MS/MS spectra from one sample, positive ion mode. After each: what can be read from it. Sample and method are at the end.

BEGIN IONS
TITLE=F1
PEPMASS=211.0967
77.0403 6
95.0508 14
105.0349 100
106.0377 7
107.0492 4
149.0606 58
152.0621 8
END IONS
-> Likely 2-(2-Hydroxyethoxy)ethyl benzoate, O=C(OCCOCCO)c1ccccc1 (C11H14O4, [M+H]+). Class: Benzene and substituted derivatives. Eluted at 4.9 min.
Assigned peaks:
  77.0403 C6H5+ phenyl
  95.0508 C6H7O+
  105.0349 C7H5O+ benzoyl
  107.0492 C7H7O+ (*C(=O)c1ccccc1)
  149.0606 C9H9O2+ (*CCOC(=O)c1ccccc1)
Candidates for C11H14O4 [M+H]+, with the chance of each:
  2-(2-Hydroxyethoxy)ethyl benzoate, O=C(OCCOCCO)c1ccccc1 74%
  other 26%

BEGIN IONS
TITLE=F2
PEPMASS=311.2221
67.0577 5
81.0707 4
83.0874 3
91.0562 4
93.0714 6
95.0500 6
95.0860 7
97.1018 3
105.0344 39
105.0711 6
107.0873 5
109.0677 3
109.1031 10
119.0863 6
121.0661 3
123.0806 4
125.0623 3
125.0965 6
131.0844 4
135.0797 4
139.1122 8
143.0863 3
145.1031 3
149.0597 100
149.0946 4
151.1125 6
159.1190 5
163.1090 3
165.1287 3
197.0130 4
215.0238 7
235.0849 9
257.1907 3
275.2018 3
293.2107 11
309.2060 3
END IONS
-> Ion C18H31O4+, likely [M+H]+ of C18H30O4; structure open. Eluted at 4.9 min.
Assigned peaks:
  81.0707 C6H9+
  91.0562 C7H7+
  93.0714 C7H9+
  95.0500 C6H7O+
  95.0860 C7H11+
  105.0344 C7H5O+
  105.0711 C8H9+
  107.0873 C8H11+
  109.1031 C8H13+
  119.0863 C9H11+
  125.0965 C8H13O+
  139.1122 C9H15O+
  149.0597 C9H9O2+
  151.1125 C10H15O+
  159.1190 C12H15+
  293.2107 C18H29O3+ (loss of H2O)

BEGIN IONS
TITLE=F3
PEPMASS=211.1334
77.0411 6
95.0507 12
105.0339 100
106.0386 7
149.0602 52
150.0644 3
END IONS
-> Ion C12H19O3+, likely [M+H]+ of C12H18O3; structure open. This scan alone may not settle the call. Eluted at 4.9 min.
Assigned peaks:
  95.0507 C6H7O+
  105.0339 C7H5O+
  149.0602 C9H9O2+ (loss of C3H10O)

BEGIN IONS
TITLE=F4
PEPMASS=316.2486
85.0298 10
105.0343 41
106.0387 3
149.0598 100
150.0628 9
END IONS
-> Ion formula probably C17H34NO4+. Eluted at 5.0 min.
Assigned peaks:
  85.0298 C4H5O2+
  105.0343 C7H5O+
  149.0598 C9H9O2+

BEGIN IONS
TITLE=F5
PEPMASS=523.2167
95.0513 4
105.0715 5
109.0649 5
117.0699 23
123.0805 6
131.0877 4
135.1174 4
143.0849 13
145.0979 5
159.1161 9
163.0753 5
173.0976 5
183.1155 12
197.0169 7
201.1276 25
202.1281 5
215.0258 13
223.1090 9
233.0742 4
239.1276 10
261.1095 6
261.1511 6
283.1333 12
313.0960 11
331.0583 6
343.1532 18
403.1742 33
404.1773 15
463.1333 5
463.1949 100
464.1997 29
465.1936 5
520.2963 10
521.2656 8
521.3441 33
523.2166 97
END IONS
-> Ion C24H36NaO11+, likely [M+Na]+ of C24H36O11; structure open. Eluted at 5.0 min.
Assigned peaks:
  95.0513 C6H7O+
  105.0715 C8H9+
  109.0649 C7H9O+
  131.0877 C10H11+
  135.1174 C10H15+
  173.0976 C12H13O+
  223.1090 C14H16NaO+
  261.1095 C13H18NaO4+
  261.1511 C16H21O3+
  313.0960 C14H17O8+
  343.1532 C18H24NaO5+
  463.1949 C22H32NaO9+ (loss of C2H4O2)
  523.2166 C24H36NaO11+ (precursor)

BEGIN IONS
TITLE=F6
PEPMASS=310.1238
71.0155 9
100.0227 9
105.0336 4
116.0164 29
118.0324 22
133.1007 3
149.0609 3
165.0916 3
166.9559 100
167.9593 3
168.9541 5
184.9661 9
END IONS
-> Ion formula probably C12H25NO4PS+. Eluted at 5.1 min.
Assigned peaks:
  100.0227 C4H6NS+
  105.0336 C7H5O+
  116.0164 C4H6NOS+
  118.0324 C4H8NOS+
  166.9559 C3H4O4PS+
Candidates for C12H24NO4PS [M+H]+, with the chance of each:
  CCCCOP(=O)(OCCCC)SC=CC(=O)NC (in silico) 13%
  other 87%

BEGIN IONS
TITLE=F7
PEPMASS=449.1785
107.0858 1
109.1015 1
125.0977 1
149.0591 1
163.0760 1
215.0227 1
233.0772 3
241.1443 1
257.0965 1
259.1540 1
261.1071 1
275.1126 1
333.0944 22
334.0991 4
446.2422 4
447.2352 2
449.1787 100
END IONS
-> Ion formula probably C21H30NaO9+. This scan alone may not settle the call. Eluted at 5.1 min.
Assigned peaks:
  107.0858 C8H11+
  163.0760 C10H11O2+
  233.0772 C11H14NaO4+
  333.0944 C15H18NaO7+
  449.1787 C21H30NaO9+ (precursor)

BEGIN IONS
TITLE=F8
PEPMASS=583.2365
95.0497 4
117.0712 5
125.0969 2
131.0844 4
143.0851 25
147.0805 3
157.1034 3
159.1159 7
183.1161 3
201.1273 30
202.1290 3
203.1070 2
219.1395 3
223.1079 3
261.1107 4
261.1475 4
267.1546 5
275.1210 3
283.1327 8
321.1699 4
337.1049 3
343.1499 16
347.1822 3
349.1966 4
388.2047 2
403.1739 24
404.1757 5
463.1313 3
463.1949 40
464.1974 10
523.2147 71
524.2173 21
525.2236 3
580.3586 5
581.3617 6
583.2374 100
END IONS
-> Ion formula probably C26H40NaO13+. Eluted at 5.1 min.
Assigned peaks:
  95.0497 C6H7O+
  117.0712 C9H9+
  157.1034 C12H13+
  223.1079 C14H16NaO+
  343.1499 C18H24NaO5+
  347.1822 C18H28NaO5+
  349.1966 C18H30NaO5+
  403.1739 C20H28NaO7+
  523.2147 C24H36NaO11+ (loss of C2H4O2)
  583.2374 C26H40NaO13+ (precursor)

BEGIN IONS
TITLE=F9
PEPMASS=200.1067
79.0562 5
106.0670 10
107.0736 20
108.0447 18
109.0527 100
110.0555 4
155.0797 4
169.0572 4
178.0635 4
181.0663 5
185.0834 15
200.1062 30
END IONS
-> Tentatively 3-(4-methylanilino)phenol, Cc1ccc(Nc2cccc(O)c2)cc1 or a related isomer (C13H13NO, [M+H]+). Class: Benzene and substituted derivatives. Eluted at 5.1 min.
Assigned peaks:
  79.0562 C6H7+
  106.0670 C7H8N+ (loss of C6H6O)
  108.0447 C6H6NO+ (loss of C7H8)
  200.1062 C13H14NO+ (precursor)

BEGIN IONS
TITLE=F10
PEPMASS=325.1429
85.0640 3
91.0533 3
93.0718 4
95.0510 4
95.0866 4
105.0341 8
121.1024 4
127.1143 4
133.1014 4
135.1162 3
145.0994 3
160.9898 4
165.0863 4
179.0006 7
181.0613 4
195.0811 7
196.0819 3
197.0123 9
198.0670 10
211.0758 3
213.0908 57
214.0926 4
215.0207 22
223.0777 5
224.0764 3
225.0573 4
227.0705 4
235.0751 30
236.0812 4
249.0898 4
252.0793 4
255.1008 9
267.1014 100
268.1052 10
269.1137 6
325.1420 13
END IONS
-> Ion C20H21O4+, likely [M+H]+ of C20H20O4; structure open. Eluted at 5.1 min.
Assigned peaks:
  105.0341 C7H5O+
  133.1014 C10H13+
  195.0811 C14H11O+
  213.0908 C14H13O2+
  223.0777 C15H11O2+
  227.0705 C14H11O3+ (loss of C6H10O)
  235.0751 C16H11O2+ (loss of C4H10O2)
  255.1008 C16H15O3+ (loss of C4H6O)
  267.1014 C17H15O3+ (loss of C3H6O)
  325.1420 C20H21O4+ (precursor)

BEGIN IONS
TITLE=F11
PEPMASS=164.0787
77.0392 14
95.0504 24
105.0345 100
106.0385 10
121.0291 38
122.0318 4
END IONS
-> Ion formula C10H11O2+; adduct and structure open. The selected precursor is its M+1 isotope peak. Eluted at 5.1 min.

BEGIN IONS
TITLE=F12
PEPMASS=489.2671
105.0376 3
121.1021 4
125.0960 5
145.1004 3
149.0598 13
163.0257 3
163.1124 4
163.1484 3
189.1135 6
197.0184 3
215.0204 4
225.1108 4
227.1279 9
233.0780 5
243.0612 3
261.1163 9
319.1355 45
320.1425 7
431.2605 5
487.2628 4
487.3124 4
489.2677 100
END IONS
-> Ion C22H42NaO10+, likely [M+Na]+ of C22H42O10; structure open. This scan alone may not settle the call. Eluted at 5.1 min.
Assigned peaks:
  121.1021 C9H13+
  163.0257 C5H7O6+
  163.1124 C11H15O+
  189.1135 C9H17O4+
  215.0204 C8H7O7+
  261.1163 C15H17O4+
  319.1355 C12H24NaO8+
  431.2605 C20H40NaO8+ (loss of C2H2O2)

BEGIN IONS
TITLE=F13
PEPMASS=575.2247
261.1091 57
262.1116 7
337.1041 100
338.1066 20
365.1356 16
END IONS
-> Ion formula probably C31H36NaO9+. Eluted at 5.2 min.
Assigned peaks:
  261.1091 C13H18NaO4+
  337.1041 C18H18NaO5+
  365.1356 C20H22NaO5+

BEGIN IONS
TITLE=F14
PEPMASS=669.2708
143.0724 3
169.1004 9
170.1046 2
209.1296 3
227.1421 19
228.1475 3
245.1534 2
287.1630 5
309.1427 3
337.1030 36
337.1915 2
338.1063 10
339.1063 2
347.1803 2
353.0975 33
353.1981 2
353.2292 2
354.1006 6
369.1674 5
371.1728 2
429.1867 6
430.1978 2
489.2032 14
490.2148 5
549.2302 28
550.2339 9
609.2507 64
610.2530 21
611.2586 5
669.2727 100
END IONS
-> Ion formula probably C30H46NaO15+. This scan alone may not settle the call. Eluted at 5.3 min.
Assigned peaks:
  143.0724 C7H11O3+
  369.1674 C20H26NaO5+
  429.1867 C22H30NaO7+
  489.2032 C22H33O12+
  609.2507 C28H42NaO13+ (loss of C2H4O2)
  669.2727 C30H46NaO15+ (precursor)

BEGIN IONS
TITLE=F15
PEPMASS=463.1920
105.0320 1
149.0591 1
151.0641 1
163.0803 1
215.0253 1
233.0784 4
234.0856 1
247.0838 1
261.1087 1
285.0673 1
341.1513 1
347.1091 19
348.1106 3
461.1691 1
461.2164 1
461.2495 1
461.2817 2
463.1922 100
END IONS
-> Ion C22H32NaO9+, likely [M+Na]+ of C22H32O9; structure open. Eluted at 5.3 min.
Assigned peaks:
  105.0320 C5H6NaO+
  233.0784 C11H14NaO4+
  261.1087 C13H18NaO4+
  347.1091 C16H20NaO7+
  463.1922 C22H32NaO9+ (precursor)

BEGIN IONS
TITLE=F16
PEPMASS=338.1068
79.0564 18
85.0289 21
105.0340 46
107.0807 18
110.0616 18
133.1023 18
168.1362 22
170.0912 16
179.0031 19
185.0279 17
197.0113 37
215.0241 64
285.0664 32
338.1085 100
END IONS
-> Ion formula probably C18H18NaO5+. The selected precursor is its M+1 isotope peak. Eluted at 5.4 min.

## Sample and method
Species: Homo sapiens
MS platform: maXis
Preparation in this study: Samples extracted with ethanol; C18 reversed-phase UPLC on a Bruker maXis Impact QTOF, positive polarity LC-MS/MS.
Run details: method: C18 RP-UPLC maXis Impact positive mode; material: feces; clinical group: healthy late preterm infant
